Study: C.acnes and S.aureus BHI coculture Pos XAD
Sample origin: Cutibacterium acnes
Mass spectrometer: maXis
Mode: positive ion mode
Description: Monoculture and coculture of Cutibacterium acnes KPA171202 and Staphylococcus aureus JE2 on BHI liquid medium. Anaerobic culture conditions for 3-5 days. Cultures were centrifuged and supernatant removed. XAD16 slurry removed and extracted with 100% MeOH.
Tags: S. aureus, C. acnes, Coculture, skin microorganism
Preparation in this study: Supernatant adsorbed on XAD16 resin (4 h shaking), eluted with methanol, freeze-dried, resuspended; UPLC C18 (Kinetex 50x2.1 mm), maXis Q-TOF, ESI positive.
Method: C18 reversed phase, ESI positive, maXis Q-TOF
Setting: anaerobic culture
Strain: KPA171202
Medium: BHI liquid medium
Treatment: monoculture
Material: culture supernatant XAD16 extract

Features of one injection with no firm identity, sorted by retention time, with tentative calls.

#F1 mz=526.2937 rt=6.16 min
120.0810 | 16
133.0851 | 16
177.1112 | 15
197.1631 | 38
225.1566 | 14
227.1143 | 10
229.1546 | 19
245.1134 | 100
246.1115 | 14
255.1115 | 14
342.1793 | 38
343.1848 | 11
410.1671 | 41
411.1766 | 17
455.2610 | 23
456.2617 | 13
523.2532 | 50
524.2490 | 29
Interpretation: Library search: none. Formula: undetermined. By mass alone: 120.0810 C8H10N+. Possible markers: 120.0810 (phenylalanine immonium).

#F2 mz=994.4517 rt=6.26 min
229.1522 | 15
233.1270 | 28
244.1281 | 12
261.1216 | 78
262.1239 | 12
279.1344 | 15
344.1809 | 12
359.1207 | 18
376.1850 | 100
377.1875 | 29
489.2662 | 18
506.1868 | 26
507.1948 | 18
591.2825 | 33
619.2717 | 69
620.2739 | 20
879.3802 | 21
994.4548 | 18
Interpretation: Ion formula probably C47H64N9O15+.
Peak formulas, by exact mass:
233.1270 C13H17N2O2+
244.1281 C10H18N3O4+
279.1344 C15H15N6+
359.1207 C14H15N8O4+
376.1850 C19H26N3O5+
879.3802 C46H53N7O11+•
994.4548 precursor

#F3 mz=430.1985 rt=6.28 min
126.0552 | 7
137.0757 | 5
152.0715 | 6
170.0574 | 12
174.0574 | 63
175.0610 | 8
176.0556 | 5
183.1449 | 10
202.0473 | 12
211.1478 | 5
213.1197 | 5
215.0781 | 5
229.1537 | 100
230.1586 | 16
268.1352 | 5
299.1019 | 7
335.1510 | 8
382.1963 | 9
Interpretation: Ion C19H32N3O6S+, likely [M+H]+ of C19H31N3O6S; structure open. Likely class: Carboxylic acids and derivatives.
Peak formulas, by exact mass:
126.0552 C6H8NO2+
170.0574 C8H10O4+•
174.0574 C7H12NO2S+
176.0556 C6H10NO5+
202.0473 C8H10O6+•
211.1478 C16H19+
229.1537 C11H21N2O3+
268.1352 C14H22NO2S+
335.1510 C15H27O6S+ (loss of C4H5N3)
382.1963 C18H28N3O6+ (loss of CH4S)
